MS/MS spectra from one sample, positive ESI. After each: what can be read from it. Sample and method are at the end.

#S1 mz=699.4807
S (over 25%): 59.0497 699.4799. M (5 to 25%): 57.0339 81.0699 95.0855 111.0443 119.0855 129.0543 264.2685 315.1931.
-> Fragments with one fitting formula: 129.0543 C6H9O3+, 119.0855 C9H11+, 111.0443 C6H7O2+, 95.0855 C7H11+, 81.0699 C6H9+, 59.0497 C3H7O+, 57.0339 C3H5O+. Formula: undetermined. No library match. tR 9.6 min.

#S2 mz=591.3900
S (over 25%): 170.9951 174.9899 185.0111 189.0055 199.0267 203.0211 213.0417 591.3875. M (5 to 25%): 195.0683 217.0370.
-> Formula: undetermined. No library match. tR 9.7 min.

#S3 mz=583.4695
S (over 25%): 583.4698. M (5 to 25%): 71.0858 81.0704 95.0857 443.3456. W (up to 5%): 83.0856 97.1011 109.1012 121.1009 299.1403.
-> Ion formula probably C36H64NaO4+. Another ion of the same compound would help confirm this. Estimated probability 0.61. tR 9.5 min.
Assigned peaks: 71.0858 C5H11+; 81.0704 C6H9+; 83.0856 C6H11+; 95.0857 C7H11+; 97.1011 C7H13+; 109.1012 C8H13+; 121.1009 C9H13+; 583.4698 C36H64NaO4+ (precursor)

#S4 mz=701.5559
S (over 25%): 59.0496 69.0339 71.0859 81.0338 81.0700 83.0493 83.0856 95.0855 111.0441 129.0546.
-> Ranked ion formulas (unconfirmed): C40H77O9+ 0.86. Top candidate: [M+H]+ of C40H76O9. Under C40H77O9+: main product ions: 129.0546 C6H9O3+, 111.0441 C6H7O2+, 95.0855 C7H11+, 83.0856 C6H11+, 83.0493 C5H7O+, 81.0700 C6H9+, 81.0338 C5H5O+, 71.0859 C5H11+, 69.0339 C4H5O+, 59.0496 C3H7O+. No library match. tR 9.5 min.

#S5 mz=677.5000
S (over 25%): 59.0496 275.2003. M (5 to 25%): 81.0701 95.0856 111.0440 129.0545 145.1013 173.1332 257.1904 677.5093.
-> Fragments with one fitting formula: 145.1013 C11H13+, 129.0545 C6H9O3+, 111.0440 C6H7O2+, 95.0856 C7H11+, 81.0701 C6H9+, 59.0496 C3H7O+. Formula: undetermined. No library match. tR 9.5 min.

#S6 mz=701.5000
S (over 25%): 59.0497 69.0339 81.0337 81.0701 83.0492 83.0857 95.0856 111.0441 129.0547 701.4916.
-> Fragments with one fitting formula: 129.0547 C6H9O3+, 111.0441 C6H7O2+, 95.0856 C7H11+, 83.0857 C6H11+, 83.0492 C5H7O+, 81.0701 C6H9+, 81.0337 C5H5O+, 69.0339 C4H5O+, 59.0497 C3H7O+. Ranked ion formulas (unconfirmed): C42H69O8+ 0.28. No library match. tR 9.5 min.

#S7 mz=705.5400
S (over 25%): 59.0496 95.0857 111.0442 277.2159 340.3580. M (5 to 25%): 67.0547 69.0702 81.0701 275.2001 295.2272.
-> Fragments with one fitting formula: 111.0442 C6H7O2+, 95.0857 C7H11+, 81.0701 C6H9+, 69.0702 C5H9+, 67.0547 C5H7+, 59.0496 C3H7O+. Ranked ion formulas (unconfirmed): C41H73N2O7+ 0.32. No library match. tR 9.5 min.

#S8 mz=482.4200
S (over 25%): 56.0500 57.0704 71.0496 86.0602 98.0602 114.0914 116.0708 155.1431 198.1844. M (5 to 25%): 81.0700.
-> Ranked ion formulas (unconfirmed): C29H56NO4+ 0.90. Under C29H56NO4+: fragment formulas: 198.1844 C12H24NO+, 155.1431 C10H19O+, 116.0708 C5H10NO2+, 114.0914 C6H12NO+, 98.0602 C5H8NO+, 86.0602 C4H8NO+, 81.0700 C6H9+, 71.0496 C4H7O+, 57.0704 C4H9+, 56.0500 C3H6N+. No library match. tR 9.5 min.

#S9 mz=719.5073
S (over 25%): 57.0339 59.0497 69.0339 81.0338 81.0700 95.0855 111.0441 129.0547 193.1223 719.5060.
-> Fragments with one fitting formula: 129.0547 C6H9O3+, 111.0441 C6H7O2+, 95.0855 C7H11+, 81.0700 C6H9+, 81.0338 C5H5O+, 69.0339 C4H5O+, 59.0497 C3H7O+, 57.0339 C3H5O+. Ranked ion formulas (unconfirmed): C42H71O9+ 0.41. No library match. tR 9.5 min.

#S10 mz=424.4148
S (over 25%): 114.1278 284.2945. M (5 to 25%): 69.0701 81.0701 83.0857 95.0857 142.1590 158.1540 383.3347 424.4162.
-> Ion formula probably C27H54NO2+. Estimated probability 0.56. tR 9.5 min.
Assigned peaks: 69.0701 C5H9+; 81.0701 C6H9+; 83.0857 C6H11+; 95.0857 C7H11+; 114.1278 C7H16N+; 142.1590 C9H20N+; 158.1540 C9H20NO+; 284.2945 C18H38NO+; 424.4162 C27H54NO2+ (precursor)

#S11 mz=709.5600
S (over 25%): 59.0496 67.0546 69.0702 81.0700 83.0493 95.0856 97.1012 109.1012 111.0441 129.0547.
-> Ion formula probably C42H77O8+. Estimated probability 0.70. tR 9.5 min.
Assigned peaks: 59.0496 C3H7O+; 67.0546 C5H7+; 69.0702 C5H9+; 81.0700 C6H9+; 83.0493 C5H7O+; 95.0856 C7H11+; 97.1012 C7H13+; 109.1012 C8H13+; 111.0441 C6H7O2+; 129.0547 C6H9O3+

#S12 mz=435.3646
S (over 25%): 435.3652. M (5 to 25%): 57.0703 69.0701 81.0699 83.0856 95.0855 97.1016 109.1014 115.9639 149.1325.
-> Fragments with one fitting formula: 149.1325 C11H17+, 109.1014 C8H13+, 97.1016 C7H13+, 95.0855 C7H11+, 83.0856 C6H11+, 81.0699 C6H9+, 69.0701 C5H9+, 57.0703 C4H9+. Formula: undetermined. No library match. tR 9.7 min.

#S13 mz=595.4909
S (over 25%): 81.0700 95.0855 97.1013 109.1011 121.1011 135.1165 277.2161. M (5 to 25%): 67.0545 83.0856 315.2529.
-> Ion formula probably C36H67O6+. This spectrum alone may not be enough to confirm it. Estimated probability 0.52. tR 9.5 min.
Assigned peaks: 67.0545 C5H7+; 81.0700 C6H9+; 83.0856 C6H11+; 95.0855 C7H11+; 97.1013 C7H13+; 109.1011 C8H13+; 121.1011 C9H13+; 135.1165 C10H15+; 277.2161 C18H29O2+; 315.2529 C18H35O4+

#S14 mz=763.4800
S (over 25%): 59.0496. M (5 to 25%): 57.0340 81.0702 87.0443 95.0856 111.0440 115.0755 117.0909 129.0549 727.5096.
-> Fragments with one fitting formula: 129.0549 C6H9O3+, 117.0909 C6H13O2+, 115.0755 C6H11O2+, 111.0440 C6H7O2+, 95.0856 C7H11+, 87.0443 C4H7O2+, 81.0702 C6H9+, 59.0496 C3H7O+, 57.0340 C3H5O+. Formula: undetermined. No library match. tR 9.6 min.

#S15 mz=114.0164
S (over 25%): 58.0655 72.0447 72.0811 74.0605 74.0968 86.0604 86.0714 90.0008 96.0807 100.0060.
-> Formula: undetermined. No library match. tR 9.6 min.

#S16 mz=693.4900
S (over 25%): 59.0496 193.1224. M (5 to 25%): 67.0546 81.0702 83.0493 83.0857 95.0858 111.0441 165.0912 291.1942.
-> Fragments with one fitting formula: 165.0912 C10H13O2+, 111.0441 C6H7O2+, 95.0858 C7H11+, 83.0857 C6H11+, 83.0493 C5H7O+, 81.0702 C6H9+, 67.0546 C5H7+, 59.0496 C3H7O+. Ranked ion formulas (unconfirmed): C35H69N2O11+ 0.15; C38H70NaO9+ 0.09. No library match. tR 9.5 min.

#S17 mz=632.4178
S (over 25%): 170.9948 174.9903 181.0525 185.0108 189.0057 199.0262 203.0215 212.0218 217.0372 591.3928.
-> Formula: undetermined. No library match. tR 9.7 min.

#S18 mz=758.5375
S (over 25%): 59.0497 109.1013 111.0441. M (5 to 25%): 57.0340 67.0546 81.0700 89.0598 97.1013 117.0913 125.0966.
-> Fragments with one fitting formula: 125.0966 C8H13O+, 117.0913 C6H13O2+, 111.0441 C6H7O2+, 109.1013 C8H13+, 97.1013 C7H13+, 89.0598 C4H9O2+, 81.0700 C6H9+, 67.0546 C5H7+, 59.0497 C3H7O+, 57.0340 C3H5O+. Formula: undetermined. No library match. tR 9.4 min.

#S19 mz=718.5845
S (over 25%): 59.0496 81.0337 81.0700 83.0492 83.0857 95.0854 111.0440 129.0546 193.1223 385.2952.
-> Ion formula probably C40H80NO9+. This scan alone may not settle the call. Estimated probability 0.67. tR 9.5 min.
Assigned peaks: 59.0496 C3H7O+; 81.0337 C5H5O+; 81.0700 C6H9+; 83.0492 C5H7O+; 83.0857 C6H11+; 95.0854 C7H11+; 111.0440 C6H7O2+; 129.0546 C6H9O3+; 193.1223 C12H17O2+; 385.2952 C22H41O5+

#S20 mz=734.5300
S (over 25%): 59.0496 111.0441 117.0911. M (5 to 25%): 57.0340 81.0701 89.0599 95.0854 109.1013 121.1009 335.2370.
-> Fragments with one fitting formula: 121.1009 C9H13+, 117.0911 C6H13O2+, 111.0441 C6H7O2+, 109.1013 C8H13+, 95.0854 C7H11+, 89.0599 C4H9O2+, 81.0701 C6H9+, 59.0496 C3H7O+, 57.0340 C3H5O+. Ranked ion formulas (unconfirmed): C41H72N3O8+ 0.32. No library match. tR 9.6 min.

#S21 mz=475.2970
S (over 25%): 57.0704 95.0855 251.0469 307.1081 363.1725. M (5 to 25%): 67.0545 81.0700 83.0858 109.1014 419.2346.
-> Tentatively bis(2,4-ditert-butylphenyl) hydrogen phosphate, CC(C)(C)c1ccc(OP(=O)(O)Oc2ccc(C(C)(C)C)cc2C(C)(C)C)c(C(C)(C)C)c1 (C28H43O4P, [M+H]+). Estimated probability 0.55. tR 9.6 min.
Structure candidates for C28H43O4P [M+H]+, most likely first: bis(2,4-ditert-butylphenyl) hydrogen phosphate, CC(C)(C)c1ccc(OP(=O)(O)Oc2ccc(C(C)(C)C)cc2C(C)(C)C)c(C(C)(C)C)c1, p=0.55; something else, p=0.45
Assigned peaks: 57.0704 C4H9+; 67.0545 C5H7+; 81.0700 C6H9+; 83.0858 C6H11+; 95.0855 C7H11+; 109.1014 C8H13+; 251.0469 C12H12O4P+; 363.1725 C20H28O4P+; 419.2346 C24H36O4P+

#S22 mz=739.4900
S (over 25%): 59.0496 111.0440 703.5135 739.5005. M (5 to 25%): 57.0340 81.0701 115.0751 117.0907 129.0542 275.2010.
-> Mass differences fit HCl to 703.5135. Fragments with one fitting formula: 117.0907 C6H13O2+, 115.0751 C6H11O2+, 111.0440 C6H7O2+, 81.0701 C6H9+, 59.0496 C3H7O+, 57.0340 C3H5O+. Formula: undetermined. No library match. tR 9.7 min.

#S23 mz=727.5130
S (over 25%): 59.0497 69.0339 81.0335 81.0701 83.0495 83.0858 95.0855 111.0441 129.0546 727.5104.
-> Ranked ion formulas (unconfirmed): C44H71O8+ 0.76. Top candidate: [M+H]+ of C44H70O8. Under C44H71O8+: main product ions: 129.0546 C6H9O3+, 111.0441 C6H7O2+, 95.0855 C7H11+, 83.0858 C6H11+, 83.0495 C5H7O+, 81.0701 C6H9+, 81.0335 C5H5O+, 69.0339 C4H5O+, 59.0497 C3H7O+. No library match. tR 9.5 min.

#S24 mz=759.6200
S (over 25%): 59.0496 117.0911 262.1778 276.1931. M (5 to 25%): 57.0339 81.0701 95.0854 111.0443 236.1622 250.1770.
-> Fragments with one fitting formula: 117.0911 C6H13O2+, 111.0443 C6H7O2+, 95.0854 C7H11+, 81.0701 C6H9+, 59.0496 C3H7O+, 57.0339 C3H5O+. Formula: undetermined. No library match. tR 9.6 min.

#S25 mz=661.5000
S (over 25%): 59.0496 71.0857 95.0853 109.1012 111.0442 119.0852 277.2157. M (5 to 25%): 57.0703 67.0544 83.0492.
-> Fragments with one fitting formula: 119.0852 C9H11+, 111.0442 C6H7O2+, 109.1012 C8H13+, 95.0853 C7H11+, 83.0492 C5H7O+, 71.0857 C5H11+, 67.0544 C5H7+, 59.0496 C3H7O+, 57.0703 C4H9+. Ranked ion formulas (unconfirmed): C35H69N2O9+ 0.35. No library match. tR 9.6 min.

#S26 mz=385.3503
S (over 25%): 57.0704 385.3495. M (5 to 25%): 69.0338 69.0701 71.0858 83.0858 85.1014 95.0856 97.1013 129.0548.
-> Fragments with one fitting formula: 129.0548 C6H9O3+, 97.1013 C7H13+, 95.0856 C7H11+, 85.1014 C6H13+, 83.0858 C6H11+, 71.0858 C5H11+, 69.0701 C5H9+, 69.0338 C4H5O+, 57.0704 C4H9+. Formula: undetermined. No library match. tR 9.4 min.

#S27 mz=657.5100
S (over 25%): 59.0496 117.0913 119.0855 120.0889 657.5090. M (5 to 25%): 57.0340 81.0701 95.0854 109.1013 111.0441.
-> Fragments with one fitting formula: 119.0855 C9H11+, 117.0913 C6H13O2+, 111.0441 C6H7O2+, 109.1013 C8H13+, 95.0854 C7H11+, 81.0701 C6H9+, 59.0496 C3H7O+, 57.0340 C3H5O+. Formula: undetermined. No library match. tR 9.6 min.

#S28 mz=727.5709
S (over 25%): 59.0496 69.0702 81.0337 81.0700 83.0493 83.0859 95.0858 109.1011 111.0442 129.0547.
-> Ion formula probably C42H79O9+. Another ion of the same compound would help confirm this. Estimated probability 0.52. tR 9.5 min.
Assigned peaks: 59.0496 C3H7O+; 69.0702 C5H9+; 81.0337 C5H5O+; 81.0700 C6H9+; 83.0493 C5H7O+; 83.0859 C6H11+; 95.0858 C7H11+; 109.1011 C8H13+; 111.0442 C6H7O2+; 129.0547 C6H9O3+

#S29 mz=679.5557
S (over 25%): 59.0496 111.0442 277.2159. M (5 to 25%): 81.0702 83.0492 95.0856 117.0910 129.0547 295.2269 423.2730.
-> Fragments with one fitting formula: 129.0547 C6H9O3+, 117.0910 C6H13O2+, 111.0442 C6H7O2+, 95.0856 C7H11+, 83.0492 C5H7O+, 81.0702 C6H9+, 59.0496 C3H7O+. Formula: undetermined. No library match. tR 9.5 min.

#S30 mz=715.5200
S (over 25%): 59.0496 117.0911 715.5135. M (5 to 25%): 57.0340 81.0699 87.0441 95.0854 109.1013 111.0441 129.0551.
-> Ranked ion formulas (unconfirmed): C36H75O13+ 0.83. Top candidate: [M+H]+ of C36H74O13. Under C36H75O13+: peaks explained: 129.0551 C6H9O3+, 117.0911 C6H13O2+, 111.0441 C6H7O2+, 109.1013 C8H13+, 95.0854 C7H11+, 87.0441 C4H7O2+, 81.0699 C6H9+, 59.0496 C3H7O+, 57.0340 C3H5O+. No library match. tR 9.7 min.

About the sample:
Species: Mus musculus
Instrument: Q Exactive
Run details: extract: methanol-water (4:1); treatment: sleep deprivation; method: C18 reverse phase, positive mode, Q Exactive; strain: C57BL/6N; material: serum
Data set: ONR Primary - plasma
